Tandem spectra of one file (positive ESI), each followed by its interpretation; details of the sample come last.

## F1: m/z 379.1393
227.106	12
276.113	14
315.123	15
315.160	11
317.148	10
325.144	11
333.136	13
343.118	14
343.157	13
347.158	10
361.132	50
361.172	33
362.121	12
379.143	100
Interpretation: Neutral losses: 2 H2O to 343.118, CH2O2 + H2O to 315.123. Formula: undetermined. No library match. Eluted at 3.9 min.

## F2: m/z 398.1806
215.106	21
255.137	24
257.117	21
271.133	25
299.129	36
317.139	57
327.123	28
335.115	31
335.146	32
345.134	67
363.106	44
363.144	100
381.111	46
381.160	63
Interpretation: Neutral losses: H2O + NH3 to 363.144. Formula: undetermined. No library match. Eluted at 3.9 min.

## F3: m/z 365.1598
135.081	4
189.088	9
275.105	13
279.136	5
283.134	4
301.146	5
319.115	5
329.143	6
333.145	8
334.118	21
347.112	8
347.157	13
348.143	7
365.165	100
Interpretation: Neutral losses: CH5N to 334.118. Formula: undetermined. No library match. Eluted at 3.9 min.

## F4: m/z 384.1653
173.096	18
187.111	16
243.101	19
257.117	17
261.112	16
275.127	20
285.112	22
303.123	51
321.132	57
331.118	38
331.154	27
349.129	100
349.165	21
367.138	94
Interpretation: Neutral losses: H2O + NH3 to 349.129. Formula: undetermined. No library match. Eluted at 3.9 min.

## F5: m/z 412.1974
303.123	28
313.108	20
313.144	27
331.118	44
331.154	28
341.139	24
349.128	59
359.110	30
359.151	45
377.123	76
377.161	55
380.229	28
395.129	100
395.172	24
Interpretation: C20H30NO8+; most likely C20H26O8 as [M+NH4]+. No structure assigned. Eluted at 3.9 min.
Peak formulas, by exact mass: 349.128 = C18H21O7+ | 341.139 = C20H21O5+ | 331.154 = C19H23O5+ | 331.118 = C18H19O6+ | 313.144 = C19H21O4+ | 313.108 = C18H17O5+ | 303.123 = C17H19O5+

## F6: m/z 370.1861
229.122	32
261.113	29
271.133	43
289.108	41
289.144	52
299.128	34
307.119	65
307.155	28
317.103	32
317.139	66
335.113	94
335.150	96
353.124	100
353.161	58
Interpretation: The ion is C18H28NO7+. Eluted at 4.0 min.
Peak formulas, by exact mass: 335.150 = C18H23O6+ | 317.139 = C18H21O5+ | 307.155 = C17H23O5+ | 307.119 = C16H19O6+ | 299.128 = C18H19O4+ | 289.144 = C17H21O4+ | 289.108 = C16H17O5+ | 271.133 = C17H19O3+ | 261.113 = C15H17O4+ | 229.122 = C15H17O2+

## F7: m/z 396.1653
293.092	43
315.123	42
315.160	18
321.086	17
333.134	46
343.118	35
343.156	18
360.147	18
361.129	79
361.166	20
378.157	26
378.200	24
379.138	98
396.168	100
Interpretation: Neutral losses: NH3 to 379.138, H2O + NH3 to 361.129. Formula candidates: C19H26NO8+, score 0.92. If C19H26NO8+: fragment formulas: 379.138 C19H23O8+, 361.129 C19H21O7+, 343.118 C19H19O6+, 333.134 C18H21O6+, 315.123 C18H19O5+. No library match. Eluted at 4.0 min.

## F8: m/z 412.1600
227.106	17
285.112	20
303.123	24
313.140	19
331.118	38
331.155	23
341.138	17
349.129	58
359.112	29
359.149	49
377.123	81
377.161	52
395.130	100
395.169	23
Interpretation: Neutral losses: H2O + NH3 to 377.123. Formula: undetermined. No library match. Eluted at 4.0 min.

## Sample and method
Source given for the study: environmental samples
Instrument: Q Exactive
Preparation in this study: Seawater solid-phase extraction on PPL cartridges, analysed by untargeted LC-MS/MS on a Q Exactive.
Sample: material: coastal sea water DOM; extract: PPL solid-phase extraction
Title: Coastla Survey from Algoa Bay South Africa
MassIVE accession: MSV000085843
